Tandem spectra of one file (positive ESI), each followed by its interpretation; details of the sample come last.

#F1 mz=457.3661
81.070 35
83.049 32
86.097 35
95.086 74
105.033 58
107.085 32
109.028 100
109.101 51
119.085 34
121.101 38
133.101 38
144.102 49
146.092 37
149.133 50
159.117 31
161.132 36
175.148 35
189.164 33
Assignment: Fragments with one fitting formula: 161.132 C12H17+, 159.117 C12H15+, 149.133 C11H17+, 133.101 C10H13+, 121.101 C9H13+, 119.085 C9H11+, 109.101 C8H13+, 107.085 C8H11+, 95.086 C7H11+, 86.097 C5H12N+, 81.070 C6H9+. Commonly read as 86.097 (leucine or isoleucine immonium), though other structures fit. Eluted at 3.6 min.

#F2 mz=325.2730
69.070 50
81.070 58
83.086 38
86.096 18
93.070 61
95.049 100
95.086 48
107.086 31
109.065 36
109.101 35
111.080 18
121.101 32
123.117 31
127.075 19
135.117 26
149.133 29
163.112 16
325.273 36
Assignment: Fragments with one fitting formula: 149.133 C11H17+, 135.117 C10H15+, 123.117 C9H15+, 121.101 C9H13+, 109.101 C8H13+, 107.086 C8H11+, 95.086 C7H11+, 93.070 C7H9+, 86.096 C5H12N+, 83.086 C6H11+, 81.070 C6H9+, 69.070 C5H9+. Commonly read as 86.096 (leucine or isoleucine immonium), though other structures fit. Eluted at 3.6 min.

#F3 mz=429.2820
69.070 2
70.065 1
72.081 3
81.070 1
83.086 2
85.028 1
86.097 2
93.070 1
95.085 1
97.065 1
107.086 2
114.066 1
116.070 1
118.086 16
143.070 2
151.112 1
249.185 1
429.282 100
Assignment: Fragments with one fitting formula: 118.086 C5H12NO2+, 116.070 C5H10NO2+, 114.066 C4H8N3O+, 107.086 C8H11+, 95.085 C7H11+, 93.070 C7H9+, 86.097 C5H12N+, 85.028 C4H5O2+, 83.086 C6H11+, 81.070 C6H9+, 72.081 C4H10N+, 70.065 C4H8N+, 69.070 C5H9+. Eluted at 3.6 min.

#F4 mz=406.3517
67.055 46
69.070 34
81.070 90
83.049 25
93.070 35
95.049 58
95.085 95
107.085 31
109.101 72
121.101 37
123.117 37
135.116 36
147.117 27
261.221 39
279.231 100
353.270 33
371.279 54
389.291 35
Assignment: Fragments with one fitting formula: 147.117 C11H15+, 135.116 C10H15+, 123.117 C9H15+, 121.101 C9H13+, 109.101 C8H13+, 107.085 C8H11+, 95.085 C7H11+, 93.070 C7H9+, 81.070 C6H9+, 69.070 C5H9+, 67.055 C5H7+. Tentative formulas, best first: C22H48NO5+ (73% of fragment height). Eluted at 3.6 min.

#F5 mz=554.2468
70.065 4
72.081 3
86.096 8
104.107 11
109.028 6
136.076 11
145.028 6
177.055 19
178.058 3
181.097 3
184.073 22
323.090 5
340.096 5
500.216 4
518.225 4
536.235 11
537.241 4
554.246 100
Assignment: Neutral losses: H2O to 536.235, 2 H2O to 518.225, 3 H2O to 500.216. Fragments with one fitting formula: 104.107 C5H14NO+, 86.096 C5H12N+, 72.081 C4H10N+, 70.065 C4H8N+. Commonly read as 104.107 (choline), 70.065 (proline immonium), though other structures fit. Tentative formulas, best first: C27H37N3NaO8+ (100% of fragment height). Eluted at 3.6 min.

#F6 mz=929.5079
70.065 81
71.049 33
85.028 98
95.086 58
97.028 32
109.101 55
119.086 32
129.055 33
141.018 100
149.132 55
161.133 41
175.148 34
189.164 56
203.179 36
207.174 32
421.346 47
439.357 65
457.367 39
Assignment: Fragments with one fitting formula: 161.133 C12H17+, 149.132 C11H17+, 119.086 C9H11+, 109.101 C8H13+, 95.086 C7H11+, 85.028 C4H5O2+, 71.049 C4H7O+, 70.065 C4H8N+. Commonly read as 70.065 (proline immonium), though other structures fit. Eluted at 3.6 min.

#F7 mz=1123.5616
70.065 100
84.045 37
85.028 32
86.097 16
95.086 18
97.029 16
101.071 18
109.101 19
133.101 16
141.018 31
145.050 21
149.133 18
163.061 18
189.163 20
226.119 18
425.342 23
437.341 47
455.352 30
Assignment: Fragments with one fitting formula: 149.133 C11H17+, 133.101 C10H13+, 109.101 C8H13+, 101.071 C4H9N2O+, 95.086 C7H11+, 86.097 C5H12N+, 85.028 C4H5O2+, 84.045 C4H6NO+, 70.065 C4H8N+. Commonly read as 86.097 (leucine or isoleucine immonium), 84.045 (glutamate or glutamine fragment), 70.065 (proline immonium), though other structures fit. Eluted at 3.7 min.

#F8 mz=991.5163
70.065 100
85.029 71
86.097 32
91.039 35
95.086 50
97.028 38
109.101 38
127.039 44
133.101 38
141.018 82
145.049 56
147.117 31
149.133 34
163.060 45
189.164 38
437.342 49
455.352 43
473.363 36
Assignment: Fragments with one fitting formula: 149.133 C11H17+, 147.117 C11H15+, 133.101 C10H13+, 109.101 C8H13+, 95.086 C7H11+, 91.039 C3H7O3+, 86.097 C5H12N+, 85.029 C4H5O2+, 70.065 C4H8N+. Commonly read as 86.097 (leucine or isoleucine immonium), 70.065 (proline immonium), though other structures fit. Eluted at 3.7 min.

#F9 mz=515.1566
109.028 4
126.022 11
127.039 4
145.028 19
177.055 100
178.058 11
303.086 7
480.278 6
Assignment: C26H27O11+; most likely C26H26O11 as [M+H]+. No structure assigned. Eluted at 3.8 min.
Candidates for C26H28O12 [M+H-H2O]+, with the chance of each: COc1cc(C=CC(=O)OC2C(O)C(O)C(O)C(OC(=O)C=Cc3ccc(O)c(OC)c3)C2O)ccc1O 0.09; COc1cc(C=CC(=O)OC2C(O)C(O)C(OC(=O)C=Cc3ccc(O)c(OC)c3)C(O)C2O)ccc1O 0.06; not listed 0.85
Fragment ions: 127.039 = C6H7O3+; 145.028 = C9H5O2+; 177.055 = C10H9O3+; 303.086 = C16H15O6+

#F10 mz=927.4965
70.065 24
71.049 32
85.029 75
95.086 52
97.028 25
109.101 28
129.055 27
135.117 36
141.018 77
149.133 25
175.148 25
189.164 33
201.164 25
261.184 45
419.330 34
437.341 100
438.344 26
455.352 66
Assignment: Fragments with one fitting formula: 149.133 C11H17+, 135.117 C10H15+, 109.101 C8H13+, 95.086 C7H11+, 85.029 C4H5O2+, 71.049 C4H7O+, 70.065 C4H8N+. Commonly read as 70.065 (proline immonium), though other structures fit. Eluted at 3.9 min.

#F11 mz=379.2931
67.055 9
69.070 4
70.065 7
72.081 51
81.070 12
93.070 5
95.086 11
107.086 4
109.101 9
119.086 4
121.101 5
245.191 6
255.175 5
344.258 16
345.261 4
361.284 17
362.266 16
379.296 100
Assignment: C22H39N2O3+; most likely C22H38N2O3 as [M+H]+. No structure assigned. Eluted at 3.9 min.
Fragment ions: 67.055 = C5H7+; 69.070 = C5H9+; 70.065 = C4H8N+; 72.081 = C4H10N+; 81.070 = C6H9+; 93.070 = C7H9+; 95.086 = C7H11+; 107.086 = C8H11+; 109.101 = C8H13+; 119.086 = C9H11+; 121.101 = C9H13+; 245.191 = C17H25O+ loss of C5H14N2O2; 344.258 = C22H34NO2+ loss of H2O + NH3; 361.284 = C22H37N2O2+ loss of H2O; 379.296 = precursor

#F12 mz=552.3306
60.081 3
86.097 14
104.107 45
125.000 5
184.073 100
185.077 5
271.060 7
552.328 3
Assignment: A weak lead: LPC 18:2;O2, C26H50NO9P, [M+H]+. Eluted at 3.9 min.
Fragment ions: 86.097 = C5H12N+; 104.107 = C5H14NO+; 125.000 = C2H6O4P+; 184.073 = C5H15NO4P+; 552.328 = precursor

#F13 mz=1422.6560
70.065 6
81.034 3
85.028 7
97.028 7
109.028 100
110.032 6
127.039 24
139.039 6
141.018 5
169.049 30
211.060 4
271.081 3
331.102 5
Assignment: Fragments with one fitting formula: 85.028 C4H5O2+, 70.065 C4H8N+. Eluted at 4.0 min.

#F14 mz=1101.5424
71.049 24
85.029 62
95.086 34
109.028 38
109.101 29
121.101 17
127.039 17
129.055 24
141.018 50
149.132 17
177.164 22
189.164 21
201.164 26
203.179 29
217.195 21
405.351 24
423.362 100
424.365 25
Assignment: Fragments with one fitting formula: 149.132 C11H17+, 121.101 C9H13+, 109.101 C8H13+, 95.086 C7H11+, 85.029 C4H5O2+, 71.049 C4H7O+. Eluted at 4.2 min.

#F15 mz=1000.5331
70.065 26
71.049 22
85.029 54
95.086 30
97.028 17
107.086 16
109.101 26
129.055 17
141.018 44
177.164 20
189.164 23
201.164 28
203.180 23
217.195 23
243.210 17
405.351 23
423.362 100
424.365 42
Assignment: Fragments with one fitting formula: 109.101 C8H13+, 107.086 C8H11+, 95.086 C7H11+, 85.029 C4H5O2+, 71.049 C4H7O+, 70.065 C4H8N+. Commonly read as 70.065 (proline immonium), though other structures fit. Eluted at 4.3 min.

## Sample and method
Sample origin: Mus musculus
Acquired on: Q Exactive
Preparation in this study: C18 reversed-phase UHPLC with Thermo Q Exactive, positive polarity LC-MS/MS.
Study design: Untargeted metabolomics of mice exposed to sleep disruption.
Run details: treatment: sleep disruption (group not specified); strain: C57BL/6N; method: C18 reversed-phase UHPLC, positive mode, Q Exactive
Study: ONR MouseStudy
